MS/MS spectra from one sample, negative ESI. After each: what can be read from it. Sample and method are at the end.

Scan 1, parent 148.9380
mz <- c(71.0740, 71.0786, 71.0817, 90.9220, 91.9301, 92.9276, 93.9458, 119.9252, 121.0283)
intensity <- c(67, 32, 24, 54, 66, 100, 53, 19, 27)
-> Likely inorganic or metal-containing ion. The spectrum may be mixed. tR 8.0 min. Energy setting: 21.5.

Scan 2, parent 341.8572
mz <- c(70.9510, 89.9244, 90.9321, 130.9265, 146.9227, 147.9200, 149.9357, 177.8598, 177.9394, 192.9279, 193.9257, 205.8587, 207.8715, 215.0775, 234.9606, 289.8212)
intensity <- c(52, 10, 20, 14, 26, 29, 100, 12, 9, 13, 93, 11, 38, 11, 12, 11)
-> Likely inorganic or metal-containing ion. tR 8.0 min. Energy setting: 21.5.

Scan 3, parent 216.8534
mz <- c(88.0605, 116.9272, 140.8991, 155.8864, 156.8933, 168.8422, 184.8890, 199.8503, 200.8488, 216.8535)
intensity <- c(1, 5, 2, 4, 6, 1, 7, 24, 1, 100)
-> Likely inorganic or metal-containing ion. tR 8.0 min. Energy setting: 21.5.

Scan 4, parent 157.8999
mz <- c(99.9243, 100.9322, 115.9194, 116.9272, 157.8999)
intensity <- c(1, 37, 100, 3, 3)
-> Likely inorganic or metal-containing ion. tR 8.0 min. Energy setting: 21.5.

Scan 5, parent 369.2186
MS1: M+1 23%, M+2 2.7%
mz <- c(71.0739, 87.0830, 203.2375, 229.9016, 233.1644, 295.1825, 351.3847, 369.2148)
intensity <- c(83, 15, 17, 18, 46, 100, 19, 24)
label <- c(NA, NA, NA, NA, NA, "C19H23N2O- (loss of C3H6O2)", NA, "precursor")
-> Best ion formula, uncertain: C22H29N2O3-. A better scan would help confirm this. tR 8.0 min. Energy setting: 21.5.

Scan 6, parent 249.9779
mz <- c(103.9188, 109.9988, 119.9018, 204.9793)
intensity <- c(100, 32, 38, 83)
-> Likely inorganic or metal-containing ion. tR 8.0 min. Energy setting: 21.5.

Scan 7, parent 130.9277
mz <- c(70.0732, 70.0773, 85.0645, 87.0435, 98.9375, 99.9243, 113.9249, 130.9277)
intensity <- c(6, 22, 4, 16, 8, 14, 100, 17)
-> Likely inorganic or metal-containing ion. tR 8.0 min. Energy setting: 21.5.

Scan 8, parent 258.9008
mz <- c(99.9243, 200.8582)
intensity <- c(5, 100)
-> Likely inorganic or metal-containing ion. A better scan would help confirm this. tR 8.0 min. Energy setting: 21.5.

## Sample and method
Species: Solanum lycopersicum
Instrument: Thermo Q Exactive Plus Orbitrap
Sample: material: roots; strain: Moneymaker; treatment: hypoxia (48 h waterlogging); extract: isopropanol/chloroform/methanol lipid extraction; method: C30 reversed phase, negative mode
Study: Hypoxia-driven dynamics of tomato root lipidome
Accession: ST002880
